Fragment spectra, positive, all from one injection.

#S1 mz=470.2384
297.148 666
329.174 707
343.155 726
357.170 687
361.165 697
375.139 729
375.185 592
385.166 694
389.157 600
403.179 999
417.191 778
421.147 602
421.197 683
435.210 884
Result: Likely formula C23H32O9 ([M+NH4]+, ion C23H36NO9+). Much of the strong signal is not assigned to this ion. It comes off at 7.5 min.

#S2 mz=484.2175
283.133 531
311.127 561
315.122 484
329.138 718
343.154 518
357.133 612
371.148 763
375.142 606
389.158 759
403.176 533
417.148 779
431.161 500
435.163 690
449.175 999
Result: Likely formula C23H30O10 ([M+NH4]+, ion C23H34NO10+). It comes off at 7.0 min.
Peak formulas, by exact mass: 343.154: C20H23O5+ | 357.133: C20H21O6+ | 371.148: C21H23O6+ | 375.142: C20H23O7+ | 389.158: C21H25O7+ loss of C2H9NO3 | 403.176: C22H27O7+ loss of CH7NO3 | 435.163: C22H27O9+ loss of CH7NO

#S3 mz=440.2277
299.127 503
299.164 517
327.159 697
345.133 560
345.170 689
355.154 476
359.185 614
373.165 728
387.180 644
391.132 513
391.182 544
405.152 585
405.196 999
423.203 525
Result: Composition C22H34NO8+; not identified further. It comes off at 7.2 min.
Peak formulas, by exact mass: 299.164: C19H23O3+ | 327.159: C20H23O4+ | 345.133: C19H21O6+ loss of C3H13NO2 | 345.170: C20H25O5+ loss of C2H9NO3 | 355.154: C21H23O5+ loss of CH11NO3 | 359.185: C21H27O5+ loss of CH7NO3 | 373.165: C21H25O6+ loss of CH9NO2 | 387.180: C22H27O6+ loss of 2 H2O + NH3 | 423.203: C22H31O8+ loss of NH3

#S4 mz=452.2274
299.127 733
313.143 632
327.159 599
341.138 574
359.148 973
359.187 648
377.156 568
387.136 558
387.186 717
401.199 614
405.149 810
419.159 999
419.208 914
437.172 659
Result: Tentative composition C23H34NO8+. It comes off at 7.6 min.

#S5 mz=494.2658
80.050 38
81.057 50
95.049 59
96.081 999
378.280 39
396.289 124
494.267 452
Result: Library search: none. No confident formula. Losses from the precursor: H3PO4 to 396.289. Low-mass fragments fit 96.081 C6H10N+, 95.049 C6H7O+. It comes off at 7.7 min.

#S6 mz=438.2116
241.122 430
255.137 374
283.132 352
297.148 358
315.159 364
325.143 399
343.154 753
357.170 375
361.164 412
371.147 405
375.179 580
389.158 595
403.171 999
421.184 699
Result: Likely formula C22H28O8 ([M+NH4]+, ion C22H32NO8+). It comes off at 7.7 min.
Peak formulas, by exact mass: 241.122: C16H17O2+ | 255.137: C17H19O2+ | 297.148: C19H21O3+ | 315.159: C19H23O4+ | 325.143: C20H21O4+ | 343.154: C20H23O5+ loss of C2H9NO3 | 357.170: C21H25O5+ loss of CH7NO3 | 361.164: C20H25O6+ loss of C2H7NO2 | 375.179: C21H27O6+ loss of CH5NO2 | 389.158: C21H25O7+ loss of CH7NO | 421.184: C22H29O8+ loss of NH3

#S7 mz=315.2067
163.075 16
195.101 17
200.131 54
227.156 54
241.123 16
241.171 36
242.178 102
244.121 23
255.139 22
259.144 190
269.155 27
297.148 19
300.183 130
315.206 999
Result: Tentative composition C19H27N2O2+. It comes off at 7.2 min.
Peak formulas, by exact mass: 163.075: C10H11O2+ | 200.131: C13H16N2+• | 241.123: C16H17O2+ loss of C3H10N2 | 242.178: C16H22N2+• | 244.121: C14H16N2O2+• | 255.139: C17H19O2+ loss of C2H8N2 | 259.144: C15H19N2O2+ loss of C4H8 | 269.155: C18H21O2+ loss of CH6N2 | 300.183: C18H24N2O2+• | 315.206: C19H27N2O2+ precursor

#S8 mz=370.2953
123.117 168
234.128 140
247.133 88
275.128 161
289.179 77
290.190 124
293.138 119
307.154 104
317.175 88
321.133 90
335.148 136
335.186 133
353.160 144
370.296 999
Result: Tentative composition C21H40NO4+. This scan alone may not settle the call. It comes off at 7.6 min.

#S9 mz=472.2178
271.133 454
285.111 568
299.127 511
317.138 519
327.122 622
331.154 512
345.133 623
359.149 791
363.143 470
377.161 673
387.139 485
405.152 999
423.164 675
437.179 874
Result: Composition C22H34NO10+; not identified further. It comes off at 6.9 min.
Peak formulas, by exact mass: 327.122: C19H19O5+ | 331.154: C19H23O5+ | 345.133: C19H21O6+ | 359.149: C20H23O6+ | 363.143: C19H23O7+ | 377.161: C20H25O7+ loss of C2H9NO3 | 423.164: C21H27O9+ loss of CH7NO | 437.179: C22H29O9+ loss of H2O + NH3

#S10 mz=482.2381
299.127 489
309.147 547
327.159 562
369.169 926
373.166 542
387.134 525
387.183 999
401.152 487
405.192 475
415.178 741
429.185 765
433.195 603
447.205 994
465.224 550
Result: Likely formula C24H32O9 ([M+NH4]+, ion C24H36NO9+). It comes off at 7.4 min.

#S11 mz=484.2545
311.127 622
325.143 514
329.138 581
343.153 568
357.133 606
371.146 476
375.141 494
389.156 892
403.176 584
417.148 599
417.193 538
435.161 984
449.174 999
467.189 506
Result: Tentative composition C24H38NO9+. This scan alone may not settle the call. Much of the strong signal is not assigned to this ion. It comes off at 7.3 min.

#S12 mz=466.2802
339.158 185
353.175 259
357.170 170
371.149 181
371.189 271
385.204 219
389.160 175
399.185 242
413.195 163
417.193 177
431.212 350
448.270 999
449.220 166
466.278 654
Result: Tentative composition C25H40NO7+. Much of the strong signal is not assigned to this ion. It comes off at 7.9 min.

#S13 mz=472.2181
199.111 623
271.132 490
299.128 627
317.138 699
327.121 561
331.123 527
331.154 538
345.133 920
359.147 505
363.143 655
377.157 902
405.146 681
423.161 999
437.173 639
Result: Likely formula C22H30O10 ([M+NH4]+, ion C22H34NO10+). It comes off at 7.7 min.
Peak formulas, by exact mass: 199.111: C14H15O+ | 327.121: C19H19O5+ | 331.154: C19H23O5+ | 345.133: C19H21O6+ | 363.143: C19H23O7+

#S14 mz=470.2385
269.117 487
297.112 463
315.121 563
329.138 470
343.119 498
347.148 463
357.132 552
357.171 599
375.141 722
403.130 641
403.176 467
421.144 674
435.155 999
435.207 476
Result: Composition C23H36NO9+; not identified further. Much of the strong signal is not assigned to this ion. It comes off at 6.9 min.

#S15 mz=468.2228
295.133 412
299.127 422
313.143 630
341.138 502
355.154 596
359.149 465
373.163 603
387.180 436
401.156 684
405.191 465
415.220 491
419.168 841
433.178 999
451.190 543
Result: Composition C23H34NO9+; not identified further. It comes off at 7.8 min.
Peak formulas, by exact mass: 341.138: C20H21O5+ | 355.154: C21H23O5+ | 359.149: C20H23O6+ | 373.163: C21H25O6+ loss of C2H9NO3 | 387.180: C22H27O6+ loss of CH7NO3 | 405.191: C22H29O7+ loss of CH5NO2 | 415.220: C20H33NO8+•

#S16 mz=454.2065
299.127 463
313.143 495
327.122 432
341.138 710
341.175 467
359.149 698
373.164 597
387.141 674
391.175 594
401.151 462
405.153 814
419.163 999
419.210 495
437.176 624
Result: Composition C22H32NO9+; not identified further. It comes off at 6.9 min.
Peak formulas, by exact mass: 313.143: C19H21O4+ | 327.122: C19H19O5+ | 341.138: C20H21O5+ | 341.175: C21H25O4+ | 359.149: C20H23O6+ loss of C2H9NO3 | 373.164: C21H25O6+ loss of CH7NO3 | 391.175: C21H27O7+ loss of CH5NO2 | 405.153: C21H25O8+ loss of CH7NO

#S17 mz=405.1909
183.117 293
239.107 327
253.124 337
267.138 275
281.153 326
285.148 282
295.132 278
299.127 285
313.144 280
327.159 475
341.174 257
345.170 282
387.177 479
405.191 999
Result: Likely formula C22H28O7 ([M+H]+, ion C22H29O7+). It comes off at 7.4 min.
Peak formulas, by exact mass: 183.117: C14H15+ | 239.107: C16H15O2+ | 267.138: C18H19O2+ | 281.153: C19H21O2+ | 285.148: C18H21O3+ | 295.132: C19H19O3+ | 299.127: C18H19O4+ | 313.144: C19H21O4+ loss of C3H8O3 | 327.159: C20H23O4+ loss of C2H6O3 | 341.174: C21H25O4+ loss of CH2O2 + H2O | 345.170: C20H25O5+ loss of C2H4O2 | 405.191: C22H29O7+ precursor

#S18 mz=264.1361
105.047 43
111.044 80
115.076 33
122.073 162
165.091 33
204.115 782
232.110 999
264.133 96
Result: Tentative composition C12H23ClNO3+. It comes off at 7.1 min.
Peak formulas, by exact mass: 105.047: C5H10Cl+ | 111.044: C6H7O2+ | 122.073: C5H13ClN+ | 204.115: C10H19ClNO+ loss of C2H4O2 | 232.110: C11H19ClNO2+ loss of CH4O | 264.133: C12H23ClNO3+ precursor

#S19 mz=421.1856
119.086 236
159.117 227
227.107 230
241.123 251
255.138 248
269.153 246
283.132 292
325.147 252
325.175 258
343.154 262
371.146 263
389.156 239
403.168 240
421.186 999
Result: Likely formula C22H28O8 ([M+H]+, ion C22H29O8+). It comes off at 7.7 min.
Peak formulas, by exact mass: 119.086: C9H11+ | 159.117: C12H15+ | 227.107: C15H15O2+ | 241.123: C16H17O2+ | 255.138: C17H19O2+ | 269.153: C18H21O2+ | 283.132: C18H19O3+ | 343.154: C20H23O5+ loss of C2H6O3 | 421.186: C22H29O8+ precursor

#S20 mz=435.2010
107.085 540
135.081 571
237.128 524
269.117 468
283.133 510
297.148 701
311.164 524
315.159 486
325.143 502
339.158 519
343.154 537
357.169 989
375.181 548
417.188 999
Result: Likely formula C23H30O8 ([M+H]+, ion C23H31O8+). It comes off at 7.8 min.
Peak formulas, by exact mass: 107.085: C8H11+ | 135.081: C9H11O+ | 237.128: C17H17O+ | 269.117: C17H17O3+ | 283.133: C18H19O3+ | 297.148: C19H21O3+ | 311.164: C20H23O3+ | 315.159: C19H23O4+ | 325.143: C20H21O4+ | 339.158: C21H23O4+ loss of C2H8O4 | 343.154: C20H23O5+ loss of C3H8O3 | 357.169: C21H25O5+ loss of C2H6O3 | 375.181: C21H27O6+ loss of C2H4O2

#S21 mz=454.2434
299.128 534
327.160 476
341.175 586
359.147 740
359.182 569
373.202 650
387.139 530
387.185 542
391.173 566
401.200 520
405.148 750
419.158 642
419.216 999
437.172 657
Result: Composition C23H36NO8+; not identified further. This scan alone may not settle the call. It comes off at 7.5 min.

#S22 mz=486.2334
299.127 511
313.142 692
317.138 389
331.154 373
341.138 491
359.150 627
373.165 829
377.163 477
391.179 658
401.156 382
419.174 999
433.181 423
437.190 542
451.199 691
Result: Likely formula C23H32O10 ([M+NH4]+, ion C23H36NO10+). It comes off at 7.2 min.

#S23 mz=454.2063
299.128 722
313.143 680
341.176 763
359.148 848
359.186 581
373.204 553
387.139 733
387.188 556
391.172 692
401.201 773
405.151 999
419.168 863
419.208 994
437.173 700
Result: Composition C22H32NO9+; not identified further. This scan alone may not settle the call. It comes off at 7.4 min.
Peak formulas, by exact mass: 313.143: C19H21O4+ | 341.176: C21H25O4+ | 359.148: C20H23O6+ loss of C2H9NO3 | 359.186: C21H27O5+ loss of CH5NO4 | 387.188: C18H29NO8+• | 419.168: C22H27O8+ loss of H2O + NH3

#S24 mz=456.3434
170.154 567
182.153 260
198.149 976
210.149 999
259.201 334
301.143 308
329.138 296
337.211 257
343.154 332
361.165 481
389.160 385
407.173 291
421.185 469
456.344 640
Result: Likely formula C24H45N3O5 ([M+H]+, ion C24H46N3O5+). Much of the strong signal is not assigned to this ion. It comes off at 7.3 min.

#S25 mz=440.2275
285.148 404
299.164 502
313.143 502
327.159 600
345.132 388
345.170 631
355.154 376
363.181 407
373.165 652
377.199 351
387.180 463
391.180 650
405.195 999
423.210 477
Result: Likely formula C22H30O8 ([M+NH4]+, ion C22H34NO8+). It comes off at 7.6 min.
Peak formulas, by exact mass: 299.164: C19H23O3+ | 313.143: C19H21O4+ | 327.159: C20H23O4+ | 345.132: C19H21O6+ loss of C3H13NO2 | 345.170: C20H25O5+ loss of C2H9NO3 | 355.154: C21H23O5+ loss of CH11NO3 | 363.181: C20H27O6+ loss of C2H7NO2 | 373.165: C21H25O6+ loss of CH9NO2 | 387.180: C22H27O6+ loss of 2 H2O + NH3

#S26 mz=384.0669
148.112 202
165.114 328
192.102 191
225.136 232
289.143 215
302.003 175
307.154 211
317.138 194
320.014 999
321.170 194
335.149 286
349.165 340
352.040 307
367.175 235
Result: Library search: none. No confident formula. Losses from the precursor: CH4O to 352.040. Low-mass fragments fit 148.112 C10H14N+. It comes off at 7.8 min.

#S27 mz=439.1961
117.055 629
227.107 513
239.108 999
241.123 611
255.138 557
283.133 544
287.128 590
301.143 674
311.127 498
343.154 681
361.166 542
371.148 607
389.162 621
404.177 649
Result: Tentative composition C22H31O9+. It comes off at 7.0 min.
Peak formulas, by exact mass: 117.055: C5H9O3+ | 227.107: C15H15O2+ | 239.108: C16H15O2+ | 241.123: C16H17O2+ | 255.138: C17H19O2+ | 287.128: C17H19O4+ | 301.143: C18H21O4+ | 311.127: C19H19O4+ | 343.154: C20H23O5+ loss of C2H8O4 | 361.166: C20H25O6+ loss of C2H6O3 | 371.148: C21H23O6+ loss of CH8O3

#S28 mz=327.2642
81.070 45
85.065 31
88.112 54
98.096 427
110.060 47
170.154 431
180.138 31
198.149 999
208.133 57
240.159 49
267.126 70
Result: Likely formula C18H34N2O3 ([M+H]+, ion C18H35N2O3+). It comes off at 7.4 min.
Peak formulas, by exact mass: 81.070: C6H9+ | 88.112: C5H14N+ | 98.096: C6H12N+ | 110.060: C6H8NO+ | 170.154: C10H20NO+ | 198.149: C11H20NO2+ | 240.159: C13H22NO3+ loss of C5H13N

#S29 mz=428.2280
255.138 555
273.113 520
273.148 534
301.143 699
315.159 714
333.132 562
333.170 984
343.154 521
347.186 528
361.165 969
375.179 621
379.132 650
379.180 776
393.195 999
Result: Likely formula C21H30O8 ([M+NH4]+, ion C21H34NO8+). It comes off at 7.6 min.
Peak formulas, by exact mass: 301.143: C18H21O4+ | 315.159: C19H23O4+ | 333.132: C18H21O6+ loss of C3H13NO2 | 333.170: C19H25O5+ loss of C2H9NO3 | 343.154: C20H23O5+ loss of CH11NO3 | 347.186: C20H27O5+ loss of CH7NO3 | 361.165: C20H25O6+ loss of CH9NO2 | 375.179: C21H27O6+ loss of 2 H2O + NH3

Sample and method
Source given for the study: environmental samples
Acquired on: Q Exactive
Material: dissolved organic matter from seawater (PPL extract)
Extract: solid phase extraction (PPL), methanol
Method: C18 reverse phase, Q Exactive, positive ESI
Project: Lab ETNP 2017 and 2018
